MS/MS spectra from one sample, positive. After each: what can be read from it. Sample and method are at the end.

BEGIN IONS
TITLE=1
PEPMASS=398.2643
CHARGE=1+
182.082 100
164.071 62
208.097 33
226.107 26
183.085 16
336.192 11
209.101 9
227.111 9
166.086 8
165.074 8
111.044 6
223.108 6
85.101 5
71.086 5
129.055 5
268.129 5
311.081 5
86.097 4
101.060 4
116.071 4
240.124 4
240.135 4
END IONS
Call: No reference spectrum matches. Candidate ion formulas, none certain: C20H36N3O5+, score 0.09. Small ions: 129.055 C6H9O3+, 111.044 C6H7O2+, 85.101 C6H13+, 71.086 C5H11+. Retention 3.3 min.

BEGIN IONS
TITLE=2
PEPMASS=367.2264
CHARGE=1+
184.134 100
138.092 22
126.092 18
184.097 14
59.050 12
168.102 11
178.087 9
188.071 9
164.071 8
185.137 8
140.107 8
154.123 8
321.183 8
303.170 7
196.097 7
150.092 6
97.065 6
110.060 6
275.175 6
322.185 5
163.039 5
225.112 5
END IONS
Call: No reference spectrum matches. No confident formula. Small ions: 154.123 C9H16NO+, 150.092 C9H12NO+, 140.107 C8H14NO+, 138.092 C8H12NO+, 126.092 C7H12NO+, 110.060 C6H8NO+, 97.065 C6H9O+, 59.050 C3H7O+. Retention 3.3 min.

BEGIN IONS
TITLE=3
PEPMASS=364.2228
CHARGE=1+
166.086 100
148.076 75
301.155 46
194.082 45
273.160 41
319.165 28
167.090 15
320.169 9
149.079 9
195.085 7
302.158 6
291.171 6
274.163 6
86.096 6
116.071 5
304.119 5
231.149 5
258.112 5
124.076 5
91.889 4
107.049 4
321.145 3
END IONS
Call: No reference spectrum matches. Candidate ion formulas, none certain: C19H30N3O4+, score 0.55. The first would be C19H29N3O4 as [M+H]+. If C19H30N3O4+: assigned ions: 319.165 C17H23N2O4+, 301.155 C17H21N2O3+, 291.171 C16H23N2O3+, 273.160 C16H21N2O2+, 231.149 C14H19N2O+, 194.082 C10H12NO3+, 166.086 C9H12NO2+, 148.076 C9H10NO+, 124.076 C7H10NO+, 116.071 C5H10NO2+, 86.096 C5H12N+. Losses from the precursor: C2H7N to 319.165, C3H9NO2 to 273.160. Retention 3.2 min.

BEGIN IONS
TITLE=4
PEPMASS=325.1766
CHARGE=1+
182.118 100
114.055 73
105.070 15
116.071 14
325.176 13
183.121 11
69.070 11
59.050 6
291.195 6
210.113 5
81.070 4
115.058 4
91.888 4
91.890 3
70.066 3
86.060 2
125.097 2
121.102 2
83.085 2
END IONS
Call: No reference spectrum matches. Candidate ion formulas, none certain: C16H25N2O5+, score 0.09. Small ions: 116.071 C5H10NO2+, 114.055 C5H8NO2+, 105.070 C8H9+, 69.070 C5H9+, 59.050 C3H7O+. Retention 3.3 min.

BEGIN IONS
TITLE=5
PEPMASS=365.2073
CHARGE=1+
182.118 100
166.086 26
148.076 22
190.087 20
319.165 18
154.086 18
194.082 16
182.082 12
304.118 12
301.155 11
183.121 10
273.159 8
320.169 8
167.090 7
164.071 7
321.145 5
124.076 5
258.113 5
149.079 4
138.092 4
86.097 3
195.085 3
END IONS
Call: Ion formula probably C19H29N2O5+. A better scan would help confirm this. (p = 0.72). Retention 3.3 min.
Fragment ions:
- 321.145 = C16H21N2O5+ (loss of C3H8)
- 319.165 = C17H23N2O4+ (loss of C2H6O)
- 301.155 = C17H21N2O3+ (loss of C2H8O2)
- 273.159 = C16H21N2O2+ (loss of C3H8O3)
- 194.082 = C10H12NO3+
- 190.087 = C11H12NO2+
- 182.118 = C10H16NO2+
- 182.082 = C9H12NO3+
- 166.086 = C9H12NO2+
- 164.071 = C9H10NO2+
- 154.086 = C8H12NO2+
- 148.076 = C9H10NO+
- 124.076 = C7H10NO+

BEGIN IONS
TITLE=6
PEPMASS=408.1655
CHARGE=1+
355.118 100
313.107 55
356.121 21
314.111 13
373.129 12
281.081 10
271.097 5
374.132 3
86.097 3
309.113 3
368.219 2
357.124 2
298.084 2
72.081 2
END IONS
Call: [M+NH4]+ of C20H22O8; best candidate, uncertain: COc1cc(CCC(=O)O)cc(-c2cc(CCC(=O)O)cc(OC)c2O)c1O. Class: Phenylpropanoic acids. (p = 0.63). Retention 3.3 min.
Fragment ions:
- 373.129 = C20H21O7+ (loss of H2O + NH3)
- 355.118 = C20H19O6+ (loss of 2 H2O + NH3)
- 313.107 = C18H17O5+ (loss of C2H9NO3)
- 281.081 = C17H13O4+
- 271.097 = C16H15O4+
Chance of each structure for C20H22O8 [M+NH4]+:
- COc1cc(CCC(=O)O)cc(-c2cc(CCC(=O)O)cc(OC)c2O)c1O 63%
- other 37%

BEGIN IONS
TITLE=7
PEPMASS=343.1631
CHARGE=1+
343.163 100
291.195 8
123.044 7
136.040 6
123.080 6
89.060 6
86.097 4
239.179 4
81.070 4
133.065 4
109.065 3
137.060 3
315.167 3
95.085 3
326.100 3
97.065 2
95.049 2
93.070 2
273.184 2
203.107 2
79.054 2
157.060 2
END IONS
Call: C17H24N2NaO4+; most likely C17H24N2O4 as [M+Na]+. No structure assigned. A better scan would help confirm this. (p = 0.81). Retention 3.3 min.
Fragment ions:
- 343.163 = precursor
- 315.167 = C16H24N2NaO3+ (loss of CO)
- 203.107 = C13H15O2+
- 137.060 = C8H9O2+
- 136.040 = C7H6NO2+
- 133.065 = C9H9O+
- 123.080 = C8H11O+
- 123.044 = C7H7O2+
- 109.065 = C7H9O+
- 97.065 = C6H9O+
- 95.085 = C7H11+
- 95.049 = C6H7O+
- 93.070 = C7H9+
- 86.097 = C5H12N+
- 81.070 = C6H9+
- 79.054 = C6H7+
Chance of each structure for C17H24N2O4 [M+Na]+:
- COC(=O)C(Cc1ccccc1)NC(=O)C(CC(C)C)NC=O 20%
- 5-formamido-6-oxo-6-(4-phenylbutylamino)hexanoic acid, O=CNC(CCCC(=O)O)C(=O)NCCCCc1ccccc1 3%
- other 77%

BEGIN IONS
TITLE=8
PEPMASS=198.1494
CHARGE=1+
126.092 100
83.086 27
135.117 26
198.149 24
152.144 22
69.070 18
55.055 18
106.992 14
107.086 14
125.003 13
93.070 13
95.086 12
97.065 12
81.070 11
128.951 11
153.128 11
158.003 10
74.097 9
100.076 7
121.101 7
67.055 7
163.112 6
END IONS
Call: Ion formula probably C11H20NO2+. A better scan would help confirm this. (p = 0.71). Retention 3.2 min.
Fragment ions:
- 198.149 = precursor
- 163.112 = C11H15O+ (loss of H2O + NH3)
- 153.128 = C10H17O+ (loss of CH3NO)
- 152.144 = C10H18N+ (loss of CH2O2)
- 135.117 = C10H15+ (loss of CH5NO2)
- 126.092 = C7H12NO+ (loss of C4H8O)
- 121.101 = C9H13+ (loss of C2H7NO2)
- 107.086 = C8H11+ (loss of C3H9NO2)
- 100.076 = C5H10NO+ (loss of C6H10O)
- 97.065 = C6H9O+
- 95.086 = C7H11+
- 93.070 = C7H9+
- 83.086 = C6H11+
- 81.070 = C6H9+
- 74.097 = C4H12N+
- 69.070 = C5H9+
- 67.055 = C5H7+
- 55.055 = C4H7+
